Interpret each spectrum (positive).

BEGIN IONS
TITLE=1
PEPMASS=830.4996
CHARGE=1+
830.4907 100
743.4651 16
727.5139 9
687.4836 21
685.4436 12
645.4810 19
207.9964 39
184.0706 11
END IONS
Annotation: Likely formula C44H74NO10P ([M+Na]+, ion C44H74NNaO10P+). Estimated probability 0.90. tR 5.5 min.

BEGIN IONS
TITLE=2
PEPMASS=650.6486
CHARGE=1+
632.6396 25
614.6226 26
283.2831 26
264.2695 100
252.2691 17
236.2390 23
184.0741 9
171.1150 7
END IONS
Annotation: A weak lead: Cer 42:1;O2, C42H83NO3, [M+H]+. This scan alone may not settle the call. Estimated probability 0.50. tR 7.4 min.
Peak assignments: 614.6226 C42H80NO+ (2 H2O lost); 264.2695 C18H34N+; 252.2691 C17H34N+

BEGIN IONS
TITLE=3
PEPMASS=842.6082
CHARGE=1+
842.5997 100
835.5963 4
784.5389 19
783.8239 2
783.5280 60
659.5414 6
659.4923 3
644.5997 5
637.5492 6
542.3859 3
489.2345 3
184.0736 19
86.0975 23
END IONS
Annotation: Likely formula C48H86NO7P ([M+Na]+, ion C48H86NNaO7P+). Class: Glycerophospholipids. Estimated probability 0.87. tR 6.6 min.
Peak assignments: 842.5997 C48H86NNaO7P+ (precursor); 784.5389 C45H78NaO7P+•; 783.5280 C45H77NaO7P+ (C3H9N lost); 659.5414 C45H71O3+; 644.5997 C42H78NO3+; 489.2345 C25H39NaO6P+

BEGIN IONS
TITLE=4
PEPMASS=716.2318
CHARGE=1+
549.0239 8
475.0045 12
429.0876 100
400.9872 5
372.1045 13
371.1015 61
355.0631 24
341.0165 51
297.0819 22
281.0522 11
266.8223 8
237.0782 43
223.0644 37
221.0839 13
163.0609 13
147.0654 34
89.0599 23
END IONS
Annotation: Reads as siloxane background ion. Estimated probability 0.95. tR 5.6 min.

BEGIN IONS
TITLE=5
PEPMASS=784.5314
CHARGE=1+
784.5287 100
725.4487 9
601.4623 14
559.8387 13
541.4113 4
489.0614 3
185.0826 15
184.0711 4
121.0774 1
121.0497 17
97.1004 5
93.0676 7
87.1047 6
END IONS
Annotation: A weak lead: PC O-36:7, C44H76NO7P, [M+Na]+. This scan alone may not settle the call. Estimated probability 0.69. tR 5.8 min.
Peak assignments: 784.5287 C44H76NNaO7P+ (precursor); 725.4487 C41H67NaO7P+ (C3H9N lost); 185.0826 C12H11NO+•; 121.0497 C4H9O4+; 97.1004 C7H13+

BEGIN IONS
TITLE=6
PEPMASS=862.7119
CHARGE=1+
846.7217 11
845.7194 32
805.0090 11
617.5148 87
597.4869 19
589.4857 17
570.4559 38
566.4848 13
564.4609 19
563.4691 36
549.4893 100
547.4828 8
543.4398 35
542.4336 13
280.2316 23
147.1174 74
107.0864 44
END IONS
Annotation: Low-mass fragments fit 147.1174 C11H15+, 107.0864 C8H11+. No confident formula. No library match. tR 7.4 min.

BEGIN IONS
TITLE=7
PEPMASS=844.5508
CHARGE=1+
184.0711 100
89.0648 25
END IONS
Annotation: Best ion formula, uncertain: C46H80NNaO9P+. Class: Glycerophospholipids. This scan alone may not settle the call. Estimated probability 0.78. tR 5.6 min.

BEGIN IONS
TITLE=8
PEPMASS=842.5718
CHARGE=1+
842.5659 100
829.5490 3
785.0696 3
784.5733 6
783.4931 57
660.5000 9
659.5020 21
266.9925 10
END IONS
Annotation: Likely formula C47H82NO8P ([M+Na]+, ion C47H82NNaO8P+). Class: Glycerophospholipids. Estimated probability 0.88. tR 6.3 min.
Peak assignments: 842.5659 C47H82NNaO8P+ (precursor); 783.4931 C44H73NaO8P+ (C3H9N lost)

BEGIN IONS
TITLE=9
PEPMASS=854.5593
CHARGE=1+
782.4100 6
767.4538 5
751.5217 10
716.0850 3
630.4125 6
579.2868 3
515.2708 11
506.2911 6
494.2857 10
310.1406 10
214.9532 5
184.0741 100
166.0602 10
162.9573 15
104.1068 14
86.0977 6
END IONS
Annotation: Best ion formula, uncertain: C46H81NO11P+. Class: Glycerophospholipids. Estimated probability 0.82. tR 5.6 min.
Chance of each structure for C46H80NO11P [M+H]+: PC(18:4(6Z,9Z,12Z,15Z)/PGF1alpha), CCC=CCC=CCC=CCC=CCCCCC(=O)OCC(COP(=O)([O-])OCC[N+](C)(C)C)OC(=O)CCCCCCC1C(O)CC(O)C1C=CC(O)CCCCC, p=13%; CCC=CCC(O)C=CC1C2CC(OO2)C1CC=CCCCC(=O)OC(COC(=O)CCCCCCCC=CCCCCCCCC)COP(=O)([O-])OCC[N+](C)(C)C, p=5%; something else, p=82%
Peak assignments: 630.4125 C33H61NO8P+; 494.2857 C23H45NO8P+; 310.1406 C12H25NO6P+; 184.0741 C5H15NO4P+; 104.1068 C5H14NO+

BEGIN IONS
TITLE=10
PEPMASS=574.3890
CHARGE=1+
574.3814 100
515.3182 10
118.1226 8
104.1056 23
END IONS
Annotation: Ion formula C28H58NNaO7P+; adduct and structure open. This scan alone may not settle the call. tR 4.8 min.

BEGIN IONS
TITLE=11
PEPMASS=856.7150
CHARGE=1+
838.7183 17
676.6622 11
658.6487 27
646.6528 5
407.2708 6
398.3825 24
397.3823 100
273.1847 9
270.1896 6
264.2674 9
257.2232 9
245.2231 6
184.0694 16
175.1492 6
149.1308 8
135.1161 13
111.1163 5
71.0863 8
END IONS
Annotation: Low-mass fragments fit 135.1161 C10H15+, 71.0863 C5H11+. No confident formula. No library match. tR 7.3 min.

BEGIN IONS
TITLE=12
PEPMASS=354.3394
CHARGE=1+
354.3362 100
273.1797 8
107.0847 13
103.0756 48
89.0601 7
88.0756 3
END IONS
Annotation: Best ion formula, uncertain: C22H44NO2+. Estimated probability 0.79. tR 4.9 min.
Peak assignments: 354.3362 C22H44NO2+ (precursor); 107.0847 C8H11+; 103.0756 C5H11O2+; 88.0756 C4H10NO+

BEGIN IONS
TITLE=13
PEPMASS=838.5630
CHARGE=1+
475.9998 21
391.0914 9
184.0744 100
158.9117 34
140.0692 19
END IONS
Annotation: Best ion formula, uncertain: C46H81NO10P+. Estimated probability 0.67. tR 5.2 min.
Peak assignments: 391.0914 C19H20O7P+; 184.0744 C12H10NO+

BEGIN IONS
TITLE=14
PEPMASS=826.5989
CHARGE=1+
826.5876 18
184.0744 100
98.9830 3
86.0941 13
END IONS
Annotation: Likely formula C46H84NO9P ([M+H]+, ion C46H85NO9P+). Estimated probability 0.81. tR 6.3 min.
Peak assignments: 826.5876 C46H85NO9P+ (precursor); 184.0744 C12H10NO+

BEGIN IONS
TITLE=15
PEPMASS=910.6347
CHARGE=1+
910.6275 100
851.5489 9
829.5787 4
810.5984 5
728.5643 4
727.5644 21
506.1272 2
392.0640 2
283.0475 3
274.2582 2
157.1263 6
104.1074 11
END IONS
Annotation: A weak lead: PC 44:7, C52H90NO8P, [M+Na]+. This scan alone may not settle the call. Estimated probability 0.69. tR 6.7 min.
Peak assignments: 910.6275 C52H90NNaO8P+ (precursor); 829.5787 C49H82O8P+ (C3H8NNa lost); 104.1074 C5H14NO+

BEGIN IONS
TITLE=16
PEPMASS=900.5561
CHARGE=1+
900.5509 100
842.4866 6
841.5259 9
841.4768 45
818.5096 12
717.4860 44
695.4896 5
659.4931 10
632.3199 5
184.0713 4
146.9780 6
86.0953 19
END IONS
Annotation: A weak lead: PC 44:12, C52H80NO8P, [M+Na]+. Estimated probability 0.70. tR 5.9 min.
Peak assignments: 900.5509 C52H80NNaO8P+ (precursor); 842.4866 C49H72NaO8P+•; 841.4768 C49H71NaO8P+ (C3H9N lost); 86.0953 C5H12N+

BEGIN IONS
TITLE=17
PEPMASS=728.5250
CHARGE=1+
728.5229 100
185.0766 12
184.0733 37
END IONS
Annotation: Likely formula C40H74NO8P ([M+H]+, ion C40H75NO8P+). Class: Glycerophospholipids. This scan alone may not settle the call. Estimated probability 0.81. tR 5.8 min.
Peak assignments: 728.5229 C40H75NO8P+ (precursor); 184.0733 C5H15NO4P+

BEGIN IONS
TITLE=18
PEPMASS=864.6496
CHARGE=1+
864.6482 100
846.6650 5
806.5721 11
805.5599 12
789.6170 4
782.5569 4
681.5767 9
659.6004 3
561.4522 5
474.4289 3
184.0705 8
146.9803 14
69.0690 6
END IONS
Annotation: Best ion formula, uncertain: C48H92NNaO8P+. Class: Glycerophospholipids. Estimated probability 0.77. tR 7.0 min.
Peak assignments: 864.6482 C48H92NNaO8P+ (precursor); 561.4522 C35H61O5+; 69.0690 C5H9+

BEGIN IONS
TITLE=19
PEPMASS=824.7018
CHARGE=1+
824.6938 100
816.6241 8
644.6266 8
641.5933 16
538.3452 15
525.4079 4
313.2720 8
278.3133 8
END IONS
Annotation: Best ion formula, uncertain: C49H94NO8+. This scan alone may not settle the call. tR 7.2 min.

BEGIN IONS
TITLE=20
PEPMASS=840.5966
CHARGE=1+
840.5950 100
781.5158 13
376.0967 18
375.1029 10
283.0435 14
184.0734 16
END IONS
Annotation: Best ion formula, uncertain: C50H83NO7P+. tR 6.4 min.

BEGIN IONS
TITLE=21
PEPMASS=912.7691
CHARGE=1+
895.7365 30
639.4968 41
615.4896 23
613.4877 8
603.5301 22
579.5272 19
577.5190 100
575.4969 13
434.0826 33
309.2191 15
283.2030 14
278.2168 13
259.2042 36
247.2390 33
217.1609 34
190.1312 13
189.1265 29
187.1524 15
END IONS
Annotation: Best ion formula, uncertain: C57H102NO7+. This scan alone may not settle the call. Estimated probability 0.87. tR 7.4 min.
Peak assignments: 895.7365 C57H99O7+ (NH3 lost); 639.4968 C41H67O5+; 603.5301 C39H71O4+; 577.5190 C37H69O4+; 309.2191 C22H29O+; 259.2042 C18H27O+; 189.1265 C13H17O+

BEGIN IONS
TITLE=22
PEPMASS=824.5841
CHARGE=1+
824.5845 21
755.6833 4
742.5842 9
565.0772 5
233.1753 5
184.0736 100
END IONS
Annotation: Likely formula C46H82NO9P ([M+H]+, ion C46H83NO9P+). Estimated probability 0.81. tR 6.1 min.
Peak assignments: 824.5845 C46H83NO9P+ (precursor); 233.1753 C12H25O4+; 184.0736 C5H15NO4P+

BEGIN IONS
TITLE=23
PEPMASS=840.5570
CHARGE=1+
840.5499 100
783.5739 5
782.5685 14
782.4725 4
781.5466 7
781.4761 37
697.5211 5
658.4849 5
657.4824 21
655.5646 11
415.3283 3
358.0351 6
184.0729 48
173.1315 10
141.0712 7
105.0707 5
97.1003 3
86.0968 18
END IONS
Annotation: Best ion formula, uncertain: C47H80NNaO8P+. Class: Glycerophospholipids. Estimated probability 0.77. tR 6.1 min.
Peak assignments: 840.5499 C47H80NNaO8P+ (precursor); 782.4725 C43H70NNaO8P+ (C4H10 lost); 781.5466 C46H79NaO6P+ (CHNO2 lost); 781.4761 C44H71NaO8P+ (C3H9N lost); 173.1315 C13H17+; 105.0707 C8H9+; 97.1003 C7H13+; 86.0968 C5H12N+

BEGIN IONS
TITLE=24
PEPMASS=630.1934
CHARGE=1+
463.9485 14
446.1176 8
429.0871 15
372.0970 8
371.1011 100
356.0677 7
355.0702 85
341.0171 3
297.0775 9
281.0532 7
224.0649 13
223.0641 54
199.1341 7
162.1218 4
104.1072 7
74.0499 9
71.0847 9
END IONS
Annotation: Reads as siloxane background ion. Estimated probability 0.95. tR 5.3 min.

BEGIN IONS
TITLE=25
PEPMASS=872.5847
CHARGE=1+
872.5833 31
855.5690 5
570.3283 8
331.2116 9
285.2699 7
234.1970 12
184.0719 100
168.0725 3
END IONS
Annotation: Likely formula C50H82NO9P ([M+H]+, ion C50H83NO9P+). Estimated probability 0.82. tR 4.4 min.
Peak assignments: 872.5833 C50H83NO9P+ (precursor); 331.2116 C17H31O6+; 184.0719 C5H15NO4P+

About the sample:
Mass spectrometer: 6560 Q-TOF LC/MS
Study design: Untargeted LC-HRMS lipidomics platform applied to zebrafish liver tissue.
Run details: run type: pooled QC
Project: Lipidomics of zebrafish liver tissues
Tags: lipidomics
